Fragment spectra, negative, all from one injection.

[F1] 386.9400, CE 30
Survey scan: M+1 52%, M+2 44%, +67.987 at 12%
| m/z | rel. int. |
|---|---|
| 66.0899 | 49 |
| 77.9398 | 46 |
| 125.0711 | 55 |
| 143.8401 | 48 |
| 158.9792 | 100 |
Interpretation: Reads as inorganic or metal-containing ion. Confidence 0.65. tR 113 s.

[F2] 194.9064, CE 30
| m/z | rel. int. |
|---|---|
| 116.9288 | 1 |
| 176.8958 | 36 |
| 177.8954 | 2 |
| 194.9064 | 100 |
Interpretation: Reads as inorganic or metal-containing ion. Confidence 0.80. tR 110 s.

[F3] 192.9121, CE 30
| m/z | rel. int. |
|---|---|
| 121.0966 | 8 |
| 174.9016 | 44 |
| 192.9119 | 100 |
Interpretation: Reads as inorganic or metal-containing ion. A better scan would help confirm this. Confidence 0.78. tR 109 s.

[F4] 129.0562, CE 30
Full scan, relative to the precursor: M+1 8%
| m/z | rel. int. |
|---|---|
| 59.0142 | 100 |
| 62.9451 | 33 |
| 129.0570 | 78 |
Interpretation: The ion is C6H9O3-. A better scan would help confirm this. Confidence 0.96. tR 108 s.
Fragment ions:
59.0142 = C2H3O2- (C4H6O lost)
129.0570 = C6H9O3- (precursor)

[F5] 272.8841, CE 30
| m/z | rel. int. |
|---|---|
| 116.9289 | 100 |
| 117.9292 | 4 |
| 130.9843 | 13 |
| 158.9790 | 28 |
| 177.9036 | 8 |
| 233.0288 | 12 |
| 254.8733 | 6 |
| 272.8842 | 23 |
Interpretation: Reads as inorganic or metal-containing ion. Confidence 0.80. tR 109 s.

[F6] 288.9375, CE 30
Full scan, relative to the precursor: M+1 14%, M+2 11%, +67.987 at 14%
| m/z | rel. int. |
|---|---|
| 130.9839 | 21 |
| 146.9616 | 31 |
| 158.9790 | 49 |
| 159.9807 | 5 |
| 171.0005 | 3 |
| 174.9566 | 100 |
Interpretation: Reads as inorganic or metal-containing ion. Confidence 0.80. tR 111 s.

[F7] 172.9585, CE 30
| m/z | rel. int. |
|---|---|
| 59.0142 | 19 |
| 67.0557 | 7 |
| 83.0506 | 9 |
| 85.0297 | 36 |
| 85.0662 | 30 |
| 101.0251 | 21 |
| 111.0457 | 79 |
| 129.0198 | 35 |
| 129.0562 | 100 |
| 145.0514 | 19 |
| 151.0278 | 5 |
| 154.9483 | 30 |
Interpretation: Precursor loses H2O to 154.9483. No formula scored well. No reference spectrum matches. The spectrum may be mixed. tR 112 s.

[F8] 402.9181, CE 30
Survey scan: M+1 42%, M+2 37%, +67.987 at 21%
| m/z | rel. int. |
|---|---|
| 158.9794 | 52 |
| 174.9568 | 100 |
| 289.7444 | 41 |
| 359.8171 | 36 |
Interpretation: Reads as inorganic or metal-containing ion. Confidence 0.65. tR 112 s.

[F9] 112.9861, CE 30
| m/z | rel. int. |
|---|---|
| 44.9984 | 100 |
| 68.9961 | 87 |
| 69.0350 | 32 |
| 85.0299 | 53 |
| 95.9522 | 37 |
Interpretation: The ion is C2F3O2-. Much of the strong signal is not assigned to this ion. tR 111 s.

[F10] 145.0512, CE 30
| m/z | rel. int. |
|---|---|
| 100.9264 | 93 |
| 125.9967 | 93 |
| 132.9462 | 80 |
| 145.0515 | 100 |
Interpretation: Ion formula probably C6H9O4-. Much of the strong signal is not assigned to this ion. The spectrum may be mixed. tR 111 s.

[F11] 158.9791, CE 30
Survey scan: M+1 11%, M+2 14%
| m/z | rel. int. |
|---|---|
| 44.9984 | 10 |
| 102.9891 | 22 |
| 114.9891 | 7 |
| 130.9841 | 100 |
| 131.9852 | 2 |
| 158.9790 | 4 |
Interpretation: Likely magnesium adduct ion: MgC3H3O6-. Confidence 0.86. tR 110 s.

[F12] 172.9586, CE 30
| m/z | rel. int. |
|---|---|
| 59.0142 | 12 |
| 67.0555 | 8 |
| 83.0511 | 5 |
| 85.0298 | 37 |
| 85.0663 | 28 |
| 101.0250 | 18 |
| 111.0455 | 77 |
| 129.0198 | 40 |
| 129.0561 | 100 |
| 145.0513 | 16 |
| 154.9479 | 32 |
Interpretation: Precursor loses H2O to 154.9479. No formula scored well. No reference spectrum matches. The spectrum may be mixed. tR 108 s.

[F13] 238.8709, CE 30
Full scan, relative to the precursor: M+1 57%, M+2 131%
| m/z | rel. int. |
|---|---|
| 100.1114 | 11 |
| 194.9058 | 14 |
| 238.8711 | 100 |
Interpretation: Reads as inorganic or metal-containing ion. A better scan would help confirm this. Confidence 0.78. tR 107 s.

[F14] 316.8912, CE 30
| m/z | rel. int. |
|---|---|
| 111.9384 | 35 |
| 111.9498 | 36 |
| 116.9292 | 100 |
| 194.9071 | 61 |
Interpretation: Reads as inorganic or metal-containing ion. Confidence 0.65. tR 112 s.

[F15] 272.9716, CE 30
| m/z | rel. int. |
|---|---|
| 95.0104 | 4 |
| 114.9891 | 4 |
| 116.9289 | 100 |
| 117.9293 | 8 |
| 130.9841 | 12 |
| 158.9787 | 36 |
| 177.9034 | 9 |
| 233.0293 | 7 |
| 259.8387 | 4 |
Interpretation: Reads as inorganic or metal-containing ion. Confidence 0.80. The spectrum may be mixed. tR 110 s.

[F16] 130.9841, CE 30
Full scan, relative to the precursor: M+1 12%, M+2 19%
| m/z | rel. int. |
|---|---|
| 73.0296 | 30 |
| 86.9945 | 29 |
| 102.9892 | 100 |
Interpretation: Likely magnesium adduct ion: MgC2H3O5-. A better scan would help confirm this. Confidence 0.78. tR 111 s.

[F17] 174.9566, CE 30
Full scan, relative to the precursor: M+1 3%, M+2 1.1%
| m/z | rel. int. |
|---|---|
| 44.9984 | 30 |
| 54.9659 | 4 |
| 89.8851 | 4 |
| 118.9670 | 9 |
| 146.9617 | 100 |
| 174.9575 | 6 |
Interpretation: Reads as inorganic or metal-containing ion. A better scan would help confirm this. Confidence 0.78. tR 110 s.

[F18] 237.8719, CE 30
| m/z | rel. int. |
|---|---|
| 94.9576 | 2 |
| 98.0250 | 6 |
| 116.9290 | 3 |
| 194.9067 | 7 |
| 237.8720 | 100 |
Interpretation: Reads as inorganic or metal-containing ion. Confidence 0.80. tR 112 s.

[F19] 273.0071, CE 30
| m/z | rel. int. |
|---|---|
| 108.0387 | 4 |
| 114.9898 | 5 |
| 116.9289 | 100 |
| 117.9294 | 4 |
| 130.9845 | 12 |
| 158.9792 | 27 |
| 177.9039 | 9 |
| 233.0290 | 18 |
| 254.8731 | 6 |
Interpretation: Reads as inorganic or metal-containing ion. Confidence 0.80. The spectrum may be mixed. tR 108 s.

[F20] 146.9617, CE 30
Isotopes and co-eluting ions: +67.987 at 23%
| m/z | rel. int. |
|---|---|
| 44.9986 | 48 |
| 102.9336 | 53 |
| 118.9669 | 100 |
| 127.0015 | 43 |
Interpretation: Reads as inorganic or metal-containing ion. A better scan would help confirm this. Confidence 0.77. tR 108 s.

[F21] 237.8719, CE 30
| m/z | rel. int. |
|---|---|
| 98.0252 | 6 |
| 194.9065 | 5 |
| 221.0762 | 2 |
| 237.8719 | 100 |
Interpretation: Reads as inorganic or metal-containing ion. A better scan would help confirm this. Confidence 0.78. tR 108 s.

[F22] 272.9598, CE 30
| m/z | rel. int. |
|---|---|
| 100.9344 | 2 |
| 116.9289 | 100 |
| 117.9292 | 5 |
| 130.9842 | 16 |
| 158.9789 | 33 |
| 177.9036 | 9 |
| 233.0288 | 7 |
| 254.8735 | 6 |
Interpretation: Reads as inorganic or metal-containing ion. Confidence 0.80. The spectrum may be mixed. tR 111 s.

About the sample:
Instrument: Thermo Orbitrap Exploris 120
Sample metadata: group: thermophile; method: negative ion mode; material: sterilized milk culture; treatment: thermophilic isolate inoculated, 55 C for 48 hours; strain: isolate FR1; chromatography: Reversed phase; ACQUITY UPLC HSS T3 (150 x 2.1mm,1.8um)
Data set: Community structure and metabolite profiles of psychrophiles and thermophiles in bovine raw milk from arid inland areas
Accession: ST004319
